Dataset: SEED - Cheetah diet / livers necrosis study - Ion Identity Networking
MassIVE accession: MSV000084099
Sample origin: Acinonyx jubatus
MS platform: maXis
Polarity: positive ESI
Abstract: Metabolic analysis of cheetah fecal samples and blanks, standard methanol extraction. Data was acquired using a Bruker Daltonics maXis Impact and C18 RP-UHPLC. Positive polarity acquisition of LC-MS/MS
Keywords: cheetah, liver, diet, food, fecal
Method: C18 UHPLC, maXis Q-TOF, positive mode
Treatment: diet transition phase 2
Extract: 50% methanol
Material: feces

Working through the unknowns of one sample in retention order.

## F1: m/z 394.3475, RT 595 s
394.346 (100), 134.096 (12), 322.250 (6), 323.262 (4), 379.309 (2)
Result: Tentatively DODPA, CC(C)(C)CC(C)(C)c1ccc(Nc2ccc(C(C)(C)CC(C)(C)C)cc2)cc1 (C28H43N, [M+H]+). Class: Benzene and substituted derivatives.
Ranked candidates for C28H43N [M+H]+: DODPA, CC(C)(C)CC(C)(C)c1ccc(Nc2ccc(C(C)(C)CC(C)(C)C)cc2)cc1: 69%; not listed: 31%
Peaks: 394.346 C28H44N+ (precursor); 323.262 C23H33N+•; 134.096 C9H12N+

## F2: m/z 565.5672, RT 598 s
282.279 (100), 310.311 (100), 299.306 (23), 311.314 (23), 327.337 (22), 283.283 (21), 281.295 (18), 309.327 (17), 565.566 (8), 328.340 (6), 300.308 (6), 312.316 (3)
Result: Likely N-[2-(hexadecanoylamino)ethyl]octadecanamide, CCCCCCCCCCCCCCCCCC(=O)NCCNC(=O)CCCCCCCCCCCCCCC or a close isomer (C36H72N2O2, [M+H]+). Class: Fatty Acyls.
Ranked candidates for C36H72N2O2 [M+H]+: N-[2-(hexadecanoylamino)ethyl]octadecanamide, CCCCCCCCCCCCCCCCCC(=O)NCCNC(=O)CCCCCCCCCCCCCCC: 73%; not listed: 27%
Peaks: 565.566 C36H73N2O2+ (precursor); 327.337 C20H43N2O+; 310.311 C20H40NO+; 309.327 C20H41N2+; 299.306 C18H39N2O+; 282.279 C18H36NO+; 281.295 C18H37N2+

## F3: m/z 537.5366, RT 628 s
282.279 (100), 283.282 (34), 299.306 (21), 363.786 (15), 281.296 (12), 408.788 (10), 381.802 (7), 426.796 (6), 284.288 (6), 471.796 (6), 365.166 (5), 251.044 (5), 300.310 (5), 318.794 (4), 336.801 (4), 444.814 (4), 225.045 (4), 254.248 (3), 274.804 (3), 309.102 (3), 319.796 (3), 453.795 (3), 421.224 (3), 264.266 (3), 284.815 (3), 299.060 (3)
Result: Tentatively N-[2-(hexadecanoylamino)ethyl]hexadecanamide, CCCCCCCCCCCCCCCC(=O)NCCNC(=O)CCCCCCCCCCCCCCC or a related isomer (C34H68N2O2, [M+H]+). Class: Fatty Acyls.
Ranked candidates for C34H68N2O2 [M+H]+: N-[2-(hexadecanoylamino)ethyl]hexadecanamide, CCCCCCCCCCCCCCCC(=O)NCCNC(=O)CCCCCCCCCCCCCCC: 65%; not listed: 35%
Peaks: 299.306 C18H39N2O+; 282.279 C18H36NO+; 281.296 C18H37N2+

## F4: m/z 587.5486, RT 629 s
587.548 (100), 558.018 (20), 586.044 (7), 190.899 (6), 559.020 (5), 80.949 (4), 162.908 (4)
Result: Composition C36H72N2NaO2+; not identified further. This ion alone may not settle the call.

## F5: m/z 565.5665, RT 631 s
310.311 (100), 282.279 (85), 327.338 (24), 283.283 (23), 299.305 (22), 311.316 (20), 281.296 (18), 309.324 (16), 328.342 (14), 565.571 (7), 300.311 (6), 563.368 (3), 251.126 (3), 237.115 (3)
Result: Likely N-[2-(hexadecanoylamino)ethyl]octadecanamide, CCCCCCCCCCCCCCCCCC(=O)NCCNC(=O)CCCCCCCCCCCCCCC or a close isomer (C36H72N2O2, [M+H]+). Class: Fatty Acyls.
Ranked candidates for C36H72N2O2 [M+H]+: N-[2-(hexadecanoylamino)ethyl]octadecanamide, CCCCCCCCCCCCCCCCCC(=O)NCCNC(=O)CCCCCCCCCCCCCCC: 73%; not listed: 27%
Peaks: 565.571 C36H73N2O2+ (precursor); 327.338 C20H43N2O+; 310.311 C20H40NO+; 299.305 C18H39N2O+; 282.279 C18H36NO+; 281.296 C18H37N2+

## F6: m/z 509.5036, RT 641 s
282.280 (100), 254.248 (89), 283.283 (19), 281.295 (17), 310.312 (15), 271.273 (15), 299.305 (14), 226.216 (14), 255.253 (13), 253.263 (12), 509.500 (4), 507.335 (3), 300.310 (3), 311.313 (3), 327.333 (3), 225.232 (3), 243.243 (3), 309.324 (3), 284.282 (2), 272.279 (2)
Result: Tentatively N-[2-(tetradecanoylamino)ethyl]hexadecanamide, CCCCCCCCCCCCCCCC(=O)NCCNC(=O)CCCCCCCCCCCCC or a related isomer (C32H64N2O2, [M+H]+). Class: Fatty Acyls.
Ranked candidates for C32H64N2O2 [M+H]+: N-[2-(tetradecanoylamino)ethyl]hexadecanamide, CCCCCCCCCCCCCCCC(=O)NCCNC(=O)CCCCCCCCCCCCC: 50%; not listed: 50%
Peaks: 509.500 C32H65N2O2+ (precursor); 310.312 C20H40NO+; 282.280 C18H36NO+; 281.295 C18H37N2+; 254.248 C16H32NO+

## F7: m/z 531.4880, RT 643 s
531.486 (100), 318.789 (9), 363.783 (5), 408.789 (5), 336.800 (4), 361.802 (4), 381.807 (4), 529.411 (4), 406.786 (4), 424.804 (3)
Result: Tentative composition C32H64N2NaO2+. This ion alone may not settle the call.

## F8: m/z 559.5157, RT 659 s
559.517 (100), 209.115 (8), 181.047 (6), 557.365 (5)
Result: Composition C34H68N2NaO2+; not identified further. This ion alone may not settle the call.

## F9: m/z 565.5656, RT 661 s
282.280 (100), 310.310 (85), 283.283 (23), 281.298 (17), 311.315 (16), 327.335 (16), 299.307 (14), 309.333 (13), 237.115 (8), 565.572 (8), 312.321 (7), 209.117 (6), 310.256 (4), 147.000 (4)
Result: Tentatively N-[2-(hexadecanoylamino)ethyl]octadecanamide, CCCCCCCCCCCCCCCCCC(=O)NCCNC(=O)CCCCCCCCCCCCCCC or a related isomer (C36H72N2O2, [M+H]+). This scan alone may not settle the call.
Ranked candidates for C36H72N2O2 [M+H]+: N-[2-(hexadecanoylamino)ethyl]octadecanamide, CCCCCCCCCCCCCCCCCC(=O)NCCNC(=O)CCCCCCCCCCCCCCC: 57%; not listed: 43%
Peaks: 565.572 C36H73N2O2+ (precursor); 310.310 C20H40NO+; 299.307 C18H39N2O+; 282.280 C18H36NO+

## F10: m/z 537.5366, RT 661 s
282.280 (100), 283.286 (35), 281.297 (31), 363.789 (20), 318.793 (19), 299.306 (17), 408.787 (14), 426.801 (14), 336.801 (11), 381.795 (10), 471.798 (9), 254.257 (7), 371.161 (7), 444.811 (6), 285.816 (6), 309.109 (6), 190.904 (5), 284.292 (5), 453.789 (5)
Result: Tentatively N-[2-(hexadecanoylamino)ethyl]hexadecanamide, CCCCCCCCCCCCCCCC(=O)NCCNC(=O)CCCCCCCCCCCCCCC or a related isomer (C34H68N2O2, [M+H]+). Class: Fatty Acyls.
Ranked candidates for C34H68N2O2 [M+H]+: N-[2-(hexadecanoylamino)ethyl]hexadecanamide, CCCCCCCCCCCCCCCC(=O)NCCNC(=O)CCCCCCCCCCCCCCC: 65%; not listed: 35%
Peaks: 299.306 C18H39N2O+; 282.280 C18H36NO+; 281.297 C18H37N2+

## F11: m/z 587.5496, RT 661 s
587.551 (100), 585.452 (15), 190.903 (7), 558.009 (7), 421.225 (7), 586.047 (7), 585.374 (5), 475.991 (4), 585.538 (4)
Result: Composition C36H72N2NaO2+; not identified further. This ion alone may not settle the call.

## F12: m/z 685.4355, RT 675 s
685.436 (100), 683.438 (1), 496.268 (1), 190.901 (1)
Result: Composition C42H63NaO4P+; not identified further. This ion alone may not settle the call.

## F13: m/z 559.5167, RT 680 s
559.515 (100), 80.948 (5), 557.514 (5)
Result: Reads as inorganic or metal-containing ion. This scan alone may not settle the call.

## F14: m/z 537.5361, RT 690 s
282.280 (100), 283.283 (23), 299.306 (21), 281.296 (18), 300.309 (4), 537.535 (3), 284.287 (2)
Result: Tentatively N-[2-(hexadecanoylamino)ethyl]hexadecanamide, CCCCCCCCCCCCCCCC(=O)NCCNC(=O)CCCCCCCCCCCCCCC or a related isomer (C34H68N2O2, [M+H]+). Class: Fatty Acyls.
Ranked candidates for C34H68N2O2 [M+H]+: N-[2-(hexadecanoylamino)ethyl]hexadecanamide, CCCCCCCCCCCCCCCC(=O)NCCNC(=O)CCCCCCCCCCCCCCC: 68%; not listed: 32%
Peaks: 537.535 C34H69N2O2+ (precursor); 299.306 C18H39N2O+; 282.280 C18H36NO+; 281.296 C18H37N2+

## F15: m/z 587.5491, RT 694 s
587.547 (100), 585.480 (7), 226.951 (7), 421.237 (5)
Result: Reads as inorganic or metal-containing ion. This scan alone may not settle the call.

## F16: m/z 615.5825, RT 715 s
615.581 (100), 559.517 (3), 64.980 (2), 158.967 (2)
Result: Composition C38H76N2NaO2+; not identified further. This ion alone may not settle the call.
